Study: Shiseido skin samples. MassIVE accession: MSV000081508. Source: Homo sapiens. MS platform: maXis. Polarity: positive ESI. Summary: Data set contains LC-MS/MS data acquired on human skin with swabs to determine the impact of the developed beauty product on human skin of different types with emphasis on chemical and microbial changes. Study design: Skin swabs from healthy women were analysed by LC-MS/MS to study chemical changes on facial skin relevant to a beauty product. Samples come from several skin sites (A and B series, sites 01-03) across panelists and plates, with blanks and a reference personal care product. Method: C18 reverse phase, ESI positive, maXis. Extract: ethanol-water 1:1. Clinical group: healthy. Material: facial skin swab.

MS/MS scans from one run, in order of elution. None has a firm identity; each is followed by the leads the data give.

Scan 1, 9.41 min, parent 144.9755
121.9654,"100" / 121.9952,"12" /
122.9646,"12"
Likely inorganic or metal-containing ion.

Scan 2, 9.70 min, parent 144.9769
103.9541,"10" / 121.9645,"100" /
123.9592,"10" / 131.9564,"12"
Likely inorganic or metal-containing ion.

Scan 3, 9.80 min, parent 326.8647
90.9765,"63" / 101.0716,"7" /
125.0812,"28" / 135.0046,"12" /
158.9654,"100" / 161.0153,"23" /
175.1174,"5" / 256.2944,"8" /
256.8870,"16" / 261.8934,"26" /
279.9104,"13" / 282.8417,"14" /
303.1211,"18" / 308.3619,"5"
Likely inorganic or metal-containing ion. A better scan would help confirm this.

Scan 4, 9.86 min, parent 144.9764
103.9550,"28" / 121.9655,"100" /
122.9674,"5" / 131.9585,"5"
Likely inorganic or metal-containing ion.

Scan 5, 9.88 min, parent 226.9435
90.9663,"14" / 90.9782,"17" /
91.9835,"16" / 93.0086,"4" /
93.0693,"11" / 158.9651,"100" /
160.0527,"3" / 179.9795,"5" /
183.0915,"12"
Likely inorganic or metal-containing ion. A better scan would help confirm this.

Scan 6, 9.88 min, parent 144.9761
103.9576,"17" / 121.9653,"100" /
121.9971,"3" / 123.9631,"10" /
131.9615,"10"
Likely inorganic or metal-containing ion. A better scan would help confirm this.
